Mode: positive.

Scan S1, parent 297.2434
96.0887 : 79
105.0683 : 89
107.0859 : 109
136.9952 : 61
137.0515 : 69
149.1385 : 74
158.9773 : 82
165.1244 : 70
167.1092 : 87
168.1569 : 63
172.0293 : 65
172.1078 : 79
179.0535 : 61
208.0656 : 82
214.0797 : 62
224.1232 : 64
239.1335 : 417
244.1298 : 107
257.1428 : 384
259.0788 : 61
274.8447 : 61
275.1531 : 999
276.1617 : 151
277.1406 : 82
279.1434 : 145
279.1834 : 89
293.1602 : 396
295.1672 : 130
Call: Ion formula probably C18H33O3+. A better scan would help confirm this. Some main peaks are unassigned, so the spectrum may be mixed. Elutes at 421 s.

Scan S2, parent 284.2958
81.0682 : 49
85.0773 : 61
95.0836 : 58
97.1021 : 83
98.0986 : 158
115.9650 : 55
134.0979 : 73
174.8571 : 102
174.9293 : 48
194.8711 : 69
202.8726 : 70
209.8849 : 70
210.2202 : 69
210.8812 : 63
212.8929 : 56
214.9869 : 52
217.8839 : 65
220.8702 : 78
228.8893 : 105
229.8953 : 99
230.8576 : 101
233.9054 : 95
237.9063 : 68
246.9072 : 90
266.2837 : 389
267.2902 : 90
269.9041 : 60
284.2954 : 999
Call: Ion formula probably C18H38NO+. Elutes at 561 s.

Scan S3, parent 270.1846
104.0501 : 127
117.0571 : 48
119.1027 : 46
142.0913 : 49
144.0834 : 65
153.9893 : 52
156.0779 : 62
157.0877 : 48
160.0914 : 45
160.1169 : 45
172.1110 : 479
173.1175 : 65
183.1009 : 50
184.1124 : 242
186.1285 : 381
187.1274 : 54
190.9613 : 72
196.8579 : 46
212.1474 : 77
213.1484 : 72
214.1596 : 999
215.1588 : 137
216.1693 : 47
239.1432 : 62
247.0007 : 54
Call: C18H24NO+; most likely C18H23NO as [M+H]+. No structure assigned. A better scan would help confirm this. Confidence 0.76. Elutes at 426 s.
Peak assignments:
- 239.1432: C17H19O+ (CH5N lost)
- 214.1596: C15H20N+ (C3H4O lost)
- 186.1285: C13H16N+ (C5H8O lost)
- 184.1124: C13H14N+ (C5H10O lost)
- 104.0501: C7H6N+ (C11H18O lost)

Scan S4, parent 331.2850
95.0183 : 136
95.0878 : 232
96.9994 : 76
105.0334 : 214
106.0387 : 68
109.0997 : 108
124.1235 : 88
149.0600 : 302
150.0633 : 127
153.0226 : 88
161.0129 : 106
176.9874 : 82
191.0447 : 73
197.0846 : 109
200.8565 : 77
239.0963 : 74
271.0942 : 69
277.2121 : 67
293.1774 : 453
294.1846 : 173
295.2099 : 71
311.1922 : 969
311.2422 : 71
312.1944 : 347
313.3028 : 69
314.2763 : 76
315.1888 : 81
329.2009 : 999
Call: The ion is C19H39O4+. A better scan would help confirm this. Some main peaks are unassigned, so the spectrum may be mixed. Elutes at 474 s.

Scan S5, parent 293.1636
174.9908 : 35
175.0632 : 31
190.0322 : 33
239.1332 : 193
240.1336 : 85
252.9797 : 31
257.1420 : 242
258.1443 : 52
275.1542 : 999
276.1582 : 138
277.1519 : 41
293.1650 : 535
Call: Candidate ion formulas, none certain: C19H21N2O+ (score 0.73, explains 25%). Top candidate: [M+H]+ of C19H20N2O. Precursor loses H2O to 275.1542. Elutes at 422 s.

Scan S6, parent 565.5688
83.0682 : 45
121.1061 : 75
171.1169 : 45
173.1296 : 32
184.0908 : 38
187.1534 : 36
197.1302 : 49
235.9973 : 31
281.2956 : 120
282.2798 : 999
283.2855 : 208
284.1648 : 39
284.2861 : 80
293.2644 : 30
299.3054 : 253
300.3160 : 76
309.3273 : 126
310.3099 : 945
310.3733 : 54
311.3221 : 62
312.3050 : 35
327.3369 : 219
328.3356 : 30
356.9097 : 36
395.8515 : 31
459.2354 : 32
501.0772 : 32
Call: [M+H]+ of C36H72N2O2; probably N-[2-(hexadecanoylamino)ethyl]octadecanamide, CCCCCCCCCCCCCCCCCC(=O)NCCNC(=O)CCCCCCCCCCCCCCC or a near isomer. Confidence 0.71. Elutes at 549 s.
Peak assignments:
- 327.3369: C20H43N2O+
- 310.3099: C20H40NO+
- 309.3273: C20H41N2+
- 299.3054: C18H39N2O+
- 282.2798: C18H36NO+
- 281.2956: C18H37N2+
- 171.1169: C13H15+
Structure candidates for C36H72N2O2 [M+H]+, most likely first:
- N-[2-(hexadecanoylamino)ethyl]octadecanamide, CCCCCCCCCCCCCCCCCC(=O)NCCNC(=O)CCCCCCCCCCCCCCC 71%
- something else 29%

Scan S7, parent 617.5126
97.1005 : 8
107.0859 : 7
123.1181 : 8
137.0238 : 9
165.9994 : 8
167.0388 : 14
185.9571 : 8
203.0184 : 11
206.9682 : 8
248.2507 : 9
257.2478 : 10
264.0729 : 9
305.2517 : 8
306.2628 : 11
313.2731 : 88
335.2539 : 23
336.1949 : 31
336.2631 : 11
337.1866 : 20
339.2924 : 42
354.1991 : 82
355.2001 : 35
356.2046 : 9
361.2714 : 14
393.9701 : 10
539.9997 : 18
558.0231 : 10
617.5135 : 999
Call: Ion formula probably C39H69O5+. Elutes at 512 s.

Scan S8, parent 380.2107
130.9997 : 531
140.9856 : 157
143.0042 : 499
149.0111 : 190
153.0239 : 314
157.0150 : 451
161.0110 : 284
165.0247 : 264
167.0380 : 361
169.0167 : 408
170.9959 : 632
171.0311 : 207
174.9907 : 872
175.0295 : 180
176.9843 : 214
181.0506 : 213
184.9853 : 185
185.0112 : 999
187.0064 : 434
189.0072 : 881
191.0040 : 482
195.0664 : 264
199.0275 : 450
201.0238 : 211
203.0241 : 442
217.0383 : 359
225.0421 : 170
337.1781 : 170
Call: Reads as metal adduct ion. Confidence 0.60. Elutes at 514 s.

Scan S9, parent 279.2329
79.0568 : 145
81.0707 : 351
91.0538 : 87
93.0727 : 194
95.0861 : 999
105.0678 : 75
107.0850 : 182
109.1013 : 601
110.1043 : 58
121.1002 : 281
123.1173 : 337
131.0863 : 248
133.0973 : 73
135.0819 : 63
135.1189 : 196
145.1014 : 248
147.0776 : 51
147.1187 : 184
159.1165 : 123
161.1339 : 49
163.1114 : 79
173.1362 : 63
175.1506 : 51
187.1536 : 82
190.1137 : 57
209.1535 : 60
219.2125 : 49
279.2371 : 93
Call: Likely the lipid FA 18:3 (C18H30O2, [M+H]+). Confidence 0.80. Elutes at 462 s.
Peak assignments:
- 219.2125: C16H27+ (C2H4O2 lost)
- 209.1535: C13H21O2+ (C5H10 lost)
- 163.1114: C11H15O+ (C7H16O lost)
- 161.1339: C12H17+ (C6H14O2 lost)
- 145.1014: C11H13+ (C7H18O2 lost)
- 135.0819: C9H11O+ (C9H20O lost)
- 131.0863: C10H11+ (C8H20O2 lost)
- 123.1173: C9H15+ (C9H16O2 lost)
- 109.1013: C8H13+ (C10H18O2 lost)
- 107.0850: C8H11+ (C10H20O2 lost)
- 95.0861: C7H11+ (C11H20O2 lost)
- 91.0538: C7H7+ (C11H24O2 lost)
- 81.0707: C6H9+ (C12H22O2 lost)

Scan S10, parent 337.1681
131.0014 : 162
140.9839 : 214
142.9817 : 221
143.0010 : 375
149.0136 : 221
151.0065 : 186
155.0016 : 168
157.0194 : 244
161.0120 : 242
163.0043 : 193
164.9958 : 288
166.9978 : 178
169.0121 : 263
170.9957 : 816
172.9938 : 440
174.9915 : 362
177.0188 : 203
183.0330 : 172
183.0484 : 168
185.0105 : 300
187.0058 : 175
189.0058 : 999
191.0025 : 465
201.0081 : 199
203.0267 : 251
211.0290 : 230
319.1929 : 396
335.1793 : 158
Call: Reads as metal adduct ion. A better scan would help confirm this. Confidence 0.69. Elutes at 485 s.

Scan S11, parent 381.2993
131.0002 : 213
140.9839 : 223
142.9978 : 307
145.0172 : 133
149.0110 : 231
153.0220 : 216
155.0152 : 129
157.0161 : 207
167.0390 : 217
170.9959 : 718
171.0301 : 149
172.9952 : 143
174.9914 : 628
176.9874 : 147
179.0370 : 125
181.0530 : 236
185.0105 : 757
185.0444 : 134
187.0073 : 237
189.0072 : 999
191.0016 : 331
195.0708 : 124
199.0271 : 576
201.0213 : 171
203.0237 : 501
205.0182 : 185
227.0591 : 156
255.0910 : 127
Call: By mass alone: 142.9978 C5H3O5+. Elutes at 513 s.

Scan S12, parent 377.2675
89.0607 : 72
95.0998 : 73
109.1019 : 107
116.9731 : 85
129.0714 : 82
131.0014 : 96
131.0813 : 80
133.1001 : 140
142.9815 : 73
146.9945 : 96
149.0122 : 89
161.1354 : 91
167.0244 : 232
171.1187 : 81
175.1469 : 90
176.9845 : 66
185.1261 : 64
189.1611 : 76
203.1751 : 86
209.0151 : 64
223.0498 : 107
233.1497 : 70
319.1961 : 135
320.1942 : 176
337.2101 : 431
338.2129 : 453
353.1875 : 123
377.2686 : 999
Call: Ion formula probably C21H38NaO4+. Another ion of the same compound would help confirm this. Some main peaks are unassigned, so the spectrum may be mixed. Elutes at 458 s.

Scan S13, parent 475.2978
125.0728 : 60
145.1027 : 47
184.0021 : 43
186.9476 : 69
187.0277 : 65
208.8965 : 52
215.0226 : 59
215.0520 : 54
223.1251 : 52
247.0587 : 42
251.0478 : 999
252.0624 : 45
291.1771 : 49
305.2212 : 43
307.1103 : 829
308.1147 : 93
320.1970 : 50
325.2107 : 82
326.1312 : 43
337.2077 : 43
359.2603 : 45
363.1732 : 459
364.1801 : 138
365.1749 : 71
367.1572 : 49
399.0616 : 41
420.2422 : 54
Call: C28H44O4P+; most likely C28H43O4P as [M+H]+. No structure assigned. Likely class: Organic phosphoric acids and derivatives. Confidence 0.85. Elutes at 497 s.
Peak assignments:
- 364.1801: C20H29O4P+•
- 363.1732: C20H28O4P+ (C8H16 lost)
- 307.1103: C16H20O4P+ (C12H24 lost)
- 251.0478: C12H12O4P+
Structure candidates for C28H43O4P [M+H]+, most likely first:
- bis(2,4-ditert-butylphenyl) hydrogen phosphate, CC(C)(C)c1ccc(OP(=O)(O)Oc2ccc(C(C)(C)C)cc2C(C)(C)C)c(C(C)(C)C)c1 30%
- bis(2,6-ditert-butylphenyl) hydrogen phosphate, CC(C)(C)c1cccc(C(C)(C)C)c1OP(=O)(O)Oc1c(C(C)(C)C)cccc1C(C)(C)C 7%
- CC(C)(C)CC(C)(C)c1ccc(OP(=O)(O)Oc2ccc(C(C)(C)CC(C)(C)C)cc2)cc1 4%
- bis(3,5-ditert-butylphenyl) hydrogen phosphate, CC(C)(C)c1cc(OP(=O)(O)Oc2cc(C(C)(C)C)cc(C(C)(C)C)c2)cc(C(C)(C)C)c1 3%
- something else 56%

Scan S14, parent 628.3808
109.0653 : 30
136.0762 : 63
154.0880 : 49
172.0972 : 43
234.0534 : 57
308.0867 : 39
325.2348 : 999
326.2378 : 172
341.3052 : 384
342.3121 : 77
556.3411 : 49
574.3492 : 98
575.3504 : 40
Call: Candidate ion formulas, none certain: C31H54N3O10+ (score 0.25, explains 87%). By mass alone: 136.0762 C8H10NO+. Elutes at 427 s.

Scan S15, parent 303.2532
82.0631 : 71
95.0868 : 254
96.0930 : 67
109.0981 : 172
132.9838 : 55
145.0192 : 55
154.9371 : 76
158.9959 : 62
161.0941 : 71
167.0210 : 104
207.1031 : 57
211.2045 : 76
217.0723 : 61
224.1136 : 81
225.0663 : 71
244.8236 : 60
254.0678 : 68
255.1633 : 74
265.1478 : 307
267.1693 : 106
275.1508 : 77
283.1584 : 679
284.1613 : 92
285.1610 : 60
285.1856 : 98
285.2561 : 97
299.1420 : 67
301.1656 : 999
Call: The ion is C17H35O4+. A better scan would help confirm this. Some main peaks are unassigned, so the spectrum may be mixed. Elutes at 432 s.

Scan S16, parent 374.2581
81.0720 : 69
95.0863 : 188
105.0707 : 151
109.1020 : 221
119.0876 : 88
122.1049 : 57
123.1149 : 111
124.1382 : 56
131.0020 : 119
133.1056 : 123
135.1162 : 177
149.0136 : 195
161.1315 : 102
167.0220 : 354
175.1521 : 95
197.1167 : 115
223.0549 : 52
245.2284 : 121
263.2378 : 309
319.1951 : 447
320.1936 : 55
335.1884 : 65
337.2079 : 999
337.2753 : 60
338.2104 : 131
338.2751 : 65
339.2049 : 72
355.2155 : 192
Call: By mass alone: 109.1020 C8H13+, 105.0707 C8H9+, 95.0863 C7H11+. Elutes at 459 s.

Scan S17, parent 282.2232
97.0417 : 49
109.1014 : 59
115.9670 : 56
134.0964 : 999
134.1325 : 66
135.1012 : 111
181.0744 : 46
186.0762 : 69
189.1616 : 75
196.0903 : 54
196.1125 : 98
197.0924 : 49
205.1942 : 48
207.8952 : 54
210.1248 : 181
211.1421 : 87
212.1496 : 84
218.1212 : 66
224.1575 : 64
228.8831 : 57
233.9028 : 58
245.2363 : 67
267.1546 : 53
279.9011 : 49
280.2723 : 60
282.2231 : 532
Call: C20H28N+; most likely C20H27N as [M+H]+. No structure assigned. A better scan would help confirm this. Confidence 0.88. Elutes at 501 s.
Peak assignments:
- 282.2231: precursor
- 196.1125: C14H14N+ (C6H14 lost)
- 134.0964: C9H12N+ (C11H16 lost)
- 109.1014: C8H13+ (C12H15N lost)
Structure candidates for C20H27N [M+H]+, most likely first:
- DBDPA, CC(C)(C)c1ccc(Nc2ccc(C(C)(C)C)cc2)cc1 30%
- N-phenyl-4-(2,4,4-trimethylpentan-2-yl)aniline, CC(C)(C)CC(C)(C)c1ccc(Nc2ccccc2)cc1 5%
- something else 65%

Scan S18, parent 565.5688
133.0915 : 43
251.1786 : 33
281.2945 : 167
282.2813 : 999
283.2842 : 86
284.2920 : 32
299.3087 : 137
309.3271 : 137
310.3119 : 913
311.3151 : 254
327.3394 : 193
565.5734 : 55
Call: [M+H]+ of C36H72N2O2; a weak lead is N-[2-(hexadecanoylamino)ethyl]octadecanamide, CCCCCCCCCCCCCCCCCC(=O)NCCNC(=O)CCCCCCCCCCCCCCC or something close to it. A better scan would help confirm this. Confidence 0.61. Elutes at 574 s.
Peak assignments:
- 565.5734: precursor
- 327.3394: C20H43N2O+
- 310.3119: C20H40NO+
- 309.3271: C20H41N2+
- 282.2813: C18H36NO+
Structure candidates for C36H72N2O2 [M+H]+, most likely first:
- N-[2-(hexadecanoylamino)ethyl]octadecanamide, CCCCCCCCCCCCCCCCCC(=O)NCCNC(=O)CCCCCCCCCCCCCCC 61%
- something else 39%

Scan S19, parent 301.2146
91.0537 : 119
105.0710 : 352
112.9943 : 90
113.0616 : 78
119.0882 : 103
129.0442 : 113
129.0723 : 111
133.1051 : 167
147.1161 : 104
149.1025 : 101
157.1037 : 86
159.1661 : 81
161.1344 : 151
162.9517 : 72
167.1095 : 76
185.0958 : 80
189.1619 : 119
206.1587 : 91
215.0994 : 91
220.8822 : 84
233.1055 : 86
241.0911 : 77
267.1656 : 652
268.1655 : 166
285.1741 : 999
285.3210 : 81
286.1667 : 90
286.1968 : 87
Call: Ion formula probably C20H29O2+. A better scan would help confirm this. Some main peaks are unassigned, so the spectrum may be mixed. Elutes at 464 s.

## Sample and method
Organism: Homo sapiens
MS platform: maXis
Study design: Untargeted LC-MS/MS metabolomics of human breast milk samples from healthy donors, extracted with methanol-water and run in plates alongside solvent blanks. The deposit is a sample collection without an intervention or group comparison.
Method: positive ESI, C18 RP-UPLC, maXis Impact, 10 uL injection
Material: breast milk
Extract: methanol-water (4:1)
Clinical group: healthy
Repository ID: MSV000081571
